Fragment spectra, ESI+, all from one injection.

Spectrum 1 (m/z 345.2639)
    79.0545: 16 "C6H7+"
    81.0701: 33 "C6H9+"
    85.1014: 54 "C6H13+"
    93.0700: 28 "C7H9+"
    95.0856: 56 "C7H11+"
    97.1013: 13 "C7H13+"
    107.0856: 22 "C8H11+"
    109.1013: 12 "C8H13+"
    113.0962: 65 "C7H13O+"
    121.1013: 58 "C9H13+"
    125.0963: 13 "C8H13O+"
    131.0856: 13 "C10H11+"
    133.1013: 12 "C10H13+"
    139.1119: 54 "C9H15O+"
    147.1170: 28 "C11H15+"
    149.0963: 26 "C10H13O+"
    155.1068: 16 "C9H15O2+"
    157.1224: 12 "C9H17O2+"
    165.1276: 35 "C11H17O+"
    167.1069: 17 "C10H15O2+"
    183.1382: 23 "C11H19O2+"
    185.1175: 25 "C10H17O3+"
    193.1225: 16
    217.1436: 24 "C11H21O4+"
    259.2061: 15 "C18H27O+"
    277.2166: 100 "C18H29O2+"
    295.2271: 36 "C18H31O3+"
    309.2428: 59 "C19H33O3+"
Which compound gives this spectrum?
A weak lead: FA 18:1;O3 methyl ester, C19H36O5, [M+H]+. Estimated probability 0.54. It comes off at 10.2 min.

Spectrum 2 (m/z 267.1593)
    105.0336: 30 "C7H5O+"
    149.0598: 100 "C9H9O2+"
What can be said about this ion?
Tentatively 2-(2-butoxyethoxy)ethyl benzoate, CCCCOCCOCCOC(=O)c1ccccc1 (C15H22O4, [M+H]+). Likely class: Benzene and substituted derivatives. Estimated probability 0.70. It comes off at 10.1 min.
Structure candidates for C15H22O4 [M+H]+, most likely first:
2-(2-butoxyethoxy)ethyl benzoate, CCCCOCCOCCOC(=O)c1ccccc1: 0.70
other: 0.30

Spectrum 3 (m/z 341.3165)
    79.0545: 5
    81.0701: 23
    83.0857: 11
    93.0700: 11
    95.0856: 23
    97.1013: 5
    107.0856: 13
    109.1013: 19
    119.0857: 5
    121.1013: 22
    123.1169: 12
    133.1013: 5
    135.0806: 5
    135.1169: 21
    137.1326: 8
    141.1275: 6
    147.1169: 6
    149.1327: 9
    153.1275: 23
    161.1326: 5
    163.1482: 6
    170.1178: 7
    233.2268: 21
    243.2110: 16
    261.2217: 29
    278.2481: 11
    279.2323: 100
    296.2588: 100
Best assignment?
Precursor loses C2H7N to 296.2588. Fragments with one fitting formula: 170.1178 C9H16NO2+, 163.1482 C12H19+, 153.1275 C10H17O+, 149.1327 C11H17+, 141.1275 C9H17O+, 137.1326 C10H17+, 135.1169 C10H15+, 133.1013 C10H13+, 123.1169 C9H15+, 121.1013 C9H13+, 109.1013 C8H13+, 107.0856 C8H11+, 95.0856 C7H11+, 93.0700 C7H9+, 83.0857 C6H11+, 81.0701 C6H9+. Formula candidates: C20H41N2O2+, score 0.35. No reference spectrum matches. It comes off at 10.4 min.

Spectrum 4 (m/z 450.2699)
    81.0701: 3
    89.0598: 3
    93.0700: 3
    95.0857: 4
    101.0599: 100 "C5H9O2+"
    107.0857: 3
    109.1012: 4 "C8H13+"
    115.0755: 10 "C6H11O2+"
    129.0184: 50 "C5H5O4+"
    133.1015: 3
    139.0028: 5
    157.0136: 10 "C6H5O5+"
    185.0811: 38 "C9H13O4+"
    217.0345: 4
    259.1540: 10 "C13H23O5+"
    432.3722: 9
Annotation?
Ion C21H40NO9+, likely [M+NH4]+ of C21H36O9; structure open. Estimated probability 0.83. It comes off at 10.1 min.

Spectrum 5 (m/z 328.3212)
    81.0702: 2 "C6H9+"
    83.0857: 1
    85.1014: 2 "C6H13+"
    93.0701: 1 "C7H9+"
    95.0856: 2 "C7H11+"
    100.0759: 1
    104.0707: 25 "C4H10NO2+"
    109.1012: 2 "C8H13+"
    119.0855: 1 "C9H11+"
    121.1013: 1 "C9H13+"
    123.1170: 1 "C9H15+"
    133.1013: 1 "C10H13+"
    175.1483: 1
    228.1962: 1 "C13H26NO2+"
    283.2099: 11
    286.2173: 3
    293.2474: 2
    310.1875: 1
    311.2931: 1
    328.3207: 100 "precursor"
Which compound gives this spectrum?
Ion C20H42NO2+, likely [M+H]+ of C20H41NO2; structure open. Estimated probability 0.85. It comes off at 10.4 min.

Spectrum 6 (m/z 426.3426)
    85.1014: 20 "C6H13+"
    89.0599: 100 "C4H9O2+"
    117.0911: 3
    133.0860: 50 "C6H13O3+"
    177.1123: 15 "C8H17O4+"
    215.2009: 10 "C13H27O2+"
    259.2271: 4
    283.1755: 13 "C12H27O7+"
    409.3166: 20 "C21H45O7+"
What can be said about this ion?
Tentatively CCCCCCCCCOCCOCCOCCOCCOCCOCCO (C21H44O7, [M+NH4]+). Likely class: Organooxygen compounds. Estimated probability 0.66. It comes off at 10.1 min.
Structure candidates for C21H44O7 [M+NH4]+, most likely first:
CCCCCCCCCOCCOCCOCCOCCOCCOCCO: 0.66
other: 0.34

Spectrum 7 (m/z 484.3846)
    83.0857: 3
    85.1013: 21 "C6H13+"
    87.0442: 4
    89.0598: 100 "C4H9O2+"
    117.0910: 4
    133.0860: 56 "C6H13O3+"
    177.1122: 14 "C8H17O4+"
    229.2164: 6 "C14H29O2+"
    273.2425: 4
    327.2016: 12 "C14H31O8+"
    467.3582: 11 "C24H51O8+"
Identity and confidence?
[M+NH4]+ of C24H50O8; a weak lead is CCCCCCCCCCOCCOCCOCCOCCOCCOCCOCCO or something close to it. Estimated probability 0.66. It comes off at 10.4 min.
Structure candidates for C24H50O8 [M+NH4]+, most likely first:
CCCCCCCCCCOCCOCCOCCOCCOCCOCCOCCO: 0.66
other: 0.34

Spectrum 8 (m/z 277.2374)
    83.0858: 3
    85.1014: 22 "C6H13+"
    89.0599: 100
    107.0704: 4 "C4H11O3+"
    133.0861: 19
    151.0967: 28 "C6H15O4+"
    161.0421: 4
    175.0578: 7
    189.0735: 14
    203.0891: 12
    217.1048: 6
Which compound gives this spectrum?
Likely 2-[2-(2-nonoxyethoxy)ethoxy]ethanol, CCCCCCCCCOCCOCCOCCO (C15H32O4, [M+H]+). Likely class: Organooxygen compounds. Estimated probability 0.72. It comes off at 10.1 min.
Structure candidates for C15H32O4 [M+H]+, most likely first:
2-[2-(2-nonoxyethoxy)ethoxy]ethanol, CCCCCCCCCOCCOCCOCCO: 0.72
2-[2-[2-(2-methyloctoxy)ethoxy]ethoxy]ethanol, CCCCCCC(C)COCCOCCOCCO: 0.03
other: 0.25

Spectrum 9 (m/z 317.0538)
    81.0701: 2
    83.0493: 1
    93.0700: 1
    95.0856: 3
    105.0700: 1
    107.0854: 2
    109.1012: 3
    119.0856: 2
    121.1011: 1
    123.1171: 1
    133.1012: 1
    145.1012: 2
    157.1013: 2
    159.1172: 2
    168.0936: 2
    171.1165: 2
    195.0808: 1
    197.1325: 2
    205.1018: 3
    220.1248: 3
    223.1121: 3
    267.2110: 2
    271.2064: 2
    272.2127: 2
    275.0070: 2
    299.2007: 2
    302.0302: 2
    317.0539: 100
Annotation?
Precursor loses C3H6 to 275.0070. Fragments with one fitting formula: 109.1012 C8H13+, 107.0854 C8H11+, 105.0700 C8H9+, 95.0856 C7H11+, 93.0700 C7H9+, 83.0493 C5H7O+, 81.0701 C6H9+. Formula candidates: C17H18BrO+, score 0.47. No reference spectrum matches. It comes off at 10.4 min.

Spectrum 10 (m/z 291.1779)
    83.0857: 6 "C6H11+"
    85.1013: 6 "C6H13+"
    89.0598: 30
    95.0856: 1 "C7H11+"
    97.1013: 3 "C7H13+"
    107.0703: 2
    133.0860: 4
    149.0421: 3 "C9H9S+"
    151.0580: 2 "C9H11S+"
    151.0966: 14
    153.0369: 2 "C8H9OS+"
    161.0421: 6 "C10H9S+"
    163.0578: 5 "C10H11S+"
    165.0735: 2 "C10H13S+"
    167.0527: 2 "C9H11OS+"
    175.0578: 11 "C11H11S+"
    177.0735: 4 "C11H13S+"
    181.0684: 2 "C10H13OS+"
    189.0734: 15 "C12H13S+"
    191.0890: 4 "C12H15S+"
    203.0890: 19 "C13H15S+"
    205.1049: 2 "C13H17S+"
    217.1048: 16 "C14H17S+"
    231.1201: 7 "C15H19S+"
    245.1362: 1 "C16H21S+"
    273.1645: 2
    274.1753: 1
    291.1778: 100 "precursor"
Which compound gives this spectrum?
Best ion formula, uncertain: C18H27OS+. Estimated probability 0.90. It comes off at 10.4 min.

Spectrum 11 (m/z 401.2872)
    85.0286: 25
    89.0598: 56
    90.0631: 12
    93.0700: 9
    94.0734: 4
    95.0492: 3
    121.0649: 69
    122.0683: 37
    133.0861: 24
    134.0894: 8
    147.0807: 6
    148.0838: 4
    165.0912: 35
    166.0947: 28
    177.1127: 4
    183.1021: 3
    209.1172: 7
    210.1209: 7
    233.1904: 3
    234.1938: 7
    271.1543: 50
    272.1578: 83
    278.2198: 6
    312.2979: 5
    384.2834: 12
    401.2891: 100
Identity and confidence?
Ion formula C20H42NaO6+; adduct and structure open. This ion alone may not settle the call. It comes off at 10.5 min.

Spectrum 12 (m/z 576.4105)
    87.0442: 14 "C4H7O2+"
    89.0598: 100 "C4H9O2+"
    93.0699: 4
    121.0649: 32 "C8H9O+"
    131.0704: 6 "C6H11O3+"
    133.0860: 70 "C6H13O3+"
    147.0806: 16 "C10H11O+"
    149.0962: 5 "C10H13O+"
    165.0912: 23 "C10H13O2+"
    177.1125: 19 "C8H17O4+"
    191.1068: 5 "C12H15O2+"
    209.1174: 9 "C12H17O3+"
    221.1384: 4
    233.1903: 32 "C16H25O+"
    235.1331: 3
    259.2060: 3
    277.2166: 47 "C18H29O2+"
    321.2426: 9
    447.2595: 15 "C22H39O9+"
    559.3847: 23 "C30H55O9+"
    576.4106: 7 "precursor"
Annotation?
Tentatively Anapoe-X-114, CC(C)(C)CC(C)(C)c1ccc(OCCOCCOCCOCCOCCOCCOCCOCCO)cc1 (C30H54O9, [M+NH4]+). Estimated probability 0.53. It comes off at 10.5 min.
Structure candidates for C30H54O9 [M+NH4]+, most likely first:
Anapoe-X-114, CC(C)(C)CC(C)(C)c1ccc(OCCOCCOCCOCCOCCOCCOCCOCCO)cc1: 0.53
CCCCCCCCc1ccc(OCCOCCOCCOCCOCCOCCOCCOCCO)cc1: 0.11
other: 0.36

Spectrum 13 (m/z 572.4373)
    85.1014: 23 "C6H13+"
    87.0443: 6 "C4H7O2+"
    89.0599: 100 "C4H9O2+"
    117.0911: 7 "C6H13O2+"
    133.0861: 57 "C6H13O3+"
    177.1123: 18 "C8H17O4+"
    221.1387: 4
    229.2165: 7 "C14H29O2+"
    273.2425: 4 "C16H33O3+"
    415.2539: 5 "C18H39O10+"
    555.4107: 7 "C28H59O10+"
    572.4399: 3 "precursor"
What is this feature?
[M+NH4]+ of C28H58O10; a weak lead is CCCCCCCCCCOCCOCCOCCOCCOCCOCCOCCOCCOCCO or something close to it. Likely class: Organooxygen compounds. Estimated probability 0.52. It comes off at 10.4 min.
Structure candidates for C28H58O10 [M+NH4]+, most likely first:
CCCCCCCCCCOCCOCCOCCOCCOCCOCCOCCOCCOCCO: 0.52
CC(C)CCCCCCCOCCOCCOCCOCCOCCOCCOCCOCCOCCO: 0.04
other: 0.44

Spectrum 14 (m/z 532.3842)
    87.0442: 11 "C4H7O2+"
    89.0598: 100
    93.0699: 4 "C7H9+"
    121.0649: 45 "C8H9O+"
    131.0703: 4
    133.0860: 76
    147.0805: 16 "C10H11O+"
    149.0963: 5 "C10H13O+"
    163.1118: 4
    165.0912: 34 "C10H13O2+"
    177.1125: 20
    191.1068: 4 "C12H15O2+"
    209.1174: 16 "C12H17O3+"
    221.1387: 4
    233.1903: 35 "C16H25O+"
    277.2166: 48 "C18H29O2+"
    315.1804: 5 "C16H27O6+"
    321.2428: 11
    359.2069: 3
    403.2332: 33 "C20H35O8+"
    515.3585: 34 "C28H51O8+"
    532.3848: 6 "precursor"
Best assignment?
Likely CC(C)(C)CC(C)(C)c1ccc(OCCOCCOCCOCCOCCOCCOCCO)cc1 (C28H50O8, [M+NH4]+). Likely class: Benzene and substituted derivatives. Estimated probability 0.78. It comes off at 10.5 min.
Structure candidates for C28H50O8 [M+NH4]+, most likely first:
CC(C)(C)CC(C)(C)c1ccc(OCCOCCOCCOCCOCCOCCOCCO)cc1: 0.78
other: 0.22

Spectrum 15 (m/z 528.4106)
    85.1014: 23 "C6H13+"
    87.0442: 5 "C4H7O2+"
    89.0598: 100 "C4H9O2+"
    117.0911: 6 "C6H13O2+"
    133.0860: 58 "C6H13O3+"
    177.1123: 17 "C8H17O4+"
    221.1385: 3
    229.2166: 10 "C14H29O2+"
    273.2428: 5 "C16H33O3+"
    371.2280: 6 "C16H35O9+"
    511.3845: 11 "C26H55O9+"
    528.4146: 3 "precursor"
Identity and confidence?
[M+NH4]+ of C26H54O9; a weak lead is CCCCCCCCCCOCCOCCOCCOCCOCCOCCOCCOCCO or something close to it. Likely class: Organooxygen compounds. Estimated probability 0.70. It comes off at 10.4 min.
Structure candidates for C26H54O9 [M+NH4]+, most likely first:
CCCCCCCCCCOCCOCCOCCOCCOCCOCCOCCOCCO: 0.70
other: 0.30

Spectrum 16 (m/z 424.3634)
    83.0857: 3
    85.1014: 23 "C6H13+"
    89.0599: 100
    95.0859: 3
    99.1171: 3
    133.0861: 67
    141.1639: 4 "C10H21+"
    151.0966: 6 "C6H15O4+"
    177.1125: 14
    185.1901: 4
    195.1228: 4 "C8H19O5+"
    229.2169: 13 "C14H29O2+"
    239.1492: 34 "C10H23O6+"
    273.2427: 6
    379.3060: 87 "C20H43O6+"
    389.3057: 4
    406.3498: 7
What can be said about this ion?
[M+NH4]+ of C22H46O6; a weak lead is Laureth-5, CCCCCCCCCCCCOCCOCCOCCOCCOCCO or something close to it. Estimated probability 0.69. It comes off at 10.5 min.
Structure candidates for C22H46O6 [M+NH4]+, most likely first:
Laureth-5, CCCCCCCCCCCCOCCOCCOCCOCCOCCO: 0.69
CCCCCCCC(C)CCCOCCOCCOCCOCCOCCO: 0.03
CCCCCCCCC(C)CCOCCOCCOCCOCCOCCO: 0.03
other: 0.25

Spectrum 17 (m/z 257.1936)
    77.0059: 4 "C2H5OS+"
    81.0701: 6 "C6H9+"
    83.0858: 6 "C6H11+"
    85.1014: 1 "C6H13+"
    91.0213: 2 "C3H7OS+"
    95.0856: 10 "C7H11+"
    97.1013: 7 "C7H13+"
    105.0370: 2 "C4H9OS+"
    109.1013: 7 "C8H13+"
    111.1170: 5 "C8H15+"
    119.0527: 3 "C5H11OS+"
    123.1169: 7 "C9H15+"
    125.1327: 2 "C9H17+"
    133.0684: 2 "C6H13OS+"
    135.1173: 1 "C10H15+"
    137.1327: 6 "C10H17+"
    151.1483: 3 "C11H19+"
    183.1173: 2
    197.1330: 2
    203.1437: 1
    207.2112: 3 "C15H27+"
    211.1488: 1
    215.1434: 1
    225.0916: 2
    225.1273: 1
    239.1434: 4
    240.0977: 1
    257.1937: 100 "precursor"
Annotation?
Ion C15H29OS+, likely [M+H]+ of C15H28OS; structure open. Estimated probability 0.88. It comes off at 10.1 min.

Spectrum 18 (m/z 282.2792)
    81.0701: 34 "C6H9+"
    83.0858: 51 "C6H11+"
    85.1014: 11 "C6H13+"
    86.0602: 10 "C4H8NO+"
    93.0700: 15 "C7H9+"
    95.0856: 42 "C7H11+"
    97.0650: 17 "C6H9O+"
    97.1013: 55 "C7H13+"
    100.0758: 21 "C5H10NO+"
    107.0856: 18 "C8H11+"
    109.1013: 26 "C8H13+"
    111.0806: 17 "C7H11O+"
    111.1170: 25 "C8H15+"
    114.0915: 22 "C6H12NO+"
    121.1013: 28 "C9H13+"
    123.1170: 11 "C9H15+"
    125.0962: 13 "C8H13O+"
    128.1071: 14 "C7H14NO+"
    135.1169: 36 "C10H15+"
    139.1119: 9 "C9H15O+"
    142.1228: 7 "C8H16NO+"
    149.1328: 23 "C11H17+"
    163.1484: 14
    177.1641: 9
    232.2144: 7
    247.2424: 44 "C18H31+"
    265.2529: 36 "C18H33O+"
    282.2793: 100 "precursor"
What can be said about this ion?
A weak lead: FA 18:1 amide, C18H35NO, [M+H]+. Estimated probability 0.64. It comes off at 10.5 min.

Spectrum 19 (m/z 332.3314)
    91.0543: 47 "C7H7+"
    240.2688: 28 "C16H34N+"
    332.3315: 100 "precursor"
Which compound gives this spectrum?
Benzyl-dimethyl-tetradecylammonium, CCCCCCCCCCCCCC[N+](C)(C)Cc1ccccc1 or a close isomer (C23H42N, [M]+). Likely class: Benzene and substituted derivatives. Estimated probability 0.97. It comes off at 10.1 min.
Structure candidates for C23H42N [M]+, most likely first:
Benzyl-dimethyl-tetradecylammonium, CCCCCCCCCCCCCC[N+](C)(C)Cc1ccccc1: 0.97
other: 0.03

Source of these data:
Source given for the study: environmental samples
Mass spectrometer: Q Exactive
Study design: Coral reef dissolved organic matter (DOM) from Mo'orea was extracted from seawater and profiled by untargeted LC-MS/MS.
Method: Q Exactive LC-MS/MS, PPL extract
Setting: coral reef, Mo'orea
Material: seawater DOM (PPL extract)
Title: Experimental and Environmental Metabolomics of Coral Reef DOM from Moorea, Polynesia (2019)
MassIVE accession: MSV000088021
